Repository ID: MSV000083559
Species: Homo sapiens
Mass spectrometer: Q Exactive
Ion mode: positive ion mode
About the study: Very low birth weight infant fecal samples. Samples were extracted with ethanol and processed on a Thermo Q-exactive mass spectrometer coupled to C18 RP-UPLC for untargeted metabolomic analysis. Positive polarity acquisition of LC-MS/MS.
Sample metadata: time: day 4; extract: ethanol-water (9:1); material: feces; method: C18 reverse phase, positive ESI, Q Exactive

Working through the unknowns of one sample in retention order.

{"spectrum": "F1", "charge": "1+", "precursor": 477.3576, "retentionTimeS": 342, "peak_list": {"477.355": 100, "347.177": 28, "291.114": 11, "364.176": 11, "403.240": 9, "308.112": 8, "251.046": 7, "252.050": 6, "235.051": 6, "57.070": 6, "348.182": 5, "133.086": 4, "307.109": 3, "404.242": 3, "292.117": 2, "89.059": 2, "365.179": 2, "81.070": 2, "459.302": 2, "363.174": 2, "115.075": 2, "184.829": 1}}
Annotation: Best ion formula, uncertain: C27H50NaO5+. This scan alone may not settle the call.

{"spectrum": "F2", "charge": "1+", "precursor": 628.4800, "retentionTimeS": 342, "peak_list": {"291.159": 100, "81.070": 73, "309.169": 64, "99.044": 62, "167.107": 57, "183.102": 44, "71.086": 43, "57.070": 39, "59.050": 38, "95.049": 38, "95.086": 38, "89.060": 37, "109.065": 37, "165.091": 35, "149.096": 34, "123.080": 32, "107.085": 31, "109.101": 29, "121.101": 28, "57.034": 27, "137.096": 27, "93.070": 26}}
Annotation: Best ion formula, uncertain: C35H66NO8+.
Annotated peaks: 309.169 C17H25O5+; 291.159 C17H23O4+; 183.102 C10H15O3+; 167.107 C10H15O2+; 165.091 C10H13O2+; 149.096 C10H13O+; 137.096 C9H13O+; 123.080 C8H11O+; 121.101 C9H13+; 109.101 C8H13+; 109.065 C7H9O+; 107.085 C8H11+; 99.044 C5H7O2+; 95.086 C7H11+; 95.049 C6H7O+; 93.070 C7H9+; 81.070 C6H9+; 71.086 C5H11+; 59.050 C3H7O+; 57.070 C4H9+; 57.034 C3H5O+

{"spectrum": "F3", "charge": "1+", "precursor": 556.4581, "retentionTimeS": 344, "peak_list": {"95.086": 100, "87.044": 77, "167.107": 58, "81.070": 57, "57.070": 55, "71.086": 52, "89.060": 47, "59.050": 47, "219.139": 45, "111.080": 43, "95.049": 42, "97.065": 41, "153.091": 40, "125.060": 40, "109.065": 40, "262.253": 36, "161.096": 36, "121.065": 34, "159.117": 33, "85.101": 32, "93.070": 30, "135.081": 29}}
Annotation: Composition C32H62NO6+; not identified further. This scan alone may not settle the call.
Annotated peaks: 262.253 C18H32N+; 219.139 C14H19O2+; 167.107 C10H15O2+; 161.096 C11H13O+; 159.117 C12H15+; 153.091 C9H13O2+; 135.081 C9H11O+; 125.060 C7H9O2+; 121.065 C8H9O+; 111.080 C7H11O+; 109.065 C7H9O+; 97.065 C6H9O+; 95.086 C7H11+; 95.049 C6H7O+; 93.070 C7H9+; 87.044 C4H7O2+; 85.101 C6H13+; 81.070 C6H9+; 71.086 C5H11+; 59.050 C3H7O+; 57.070 C4H9+
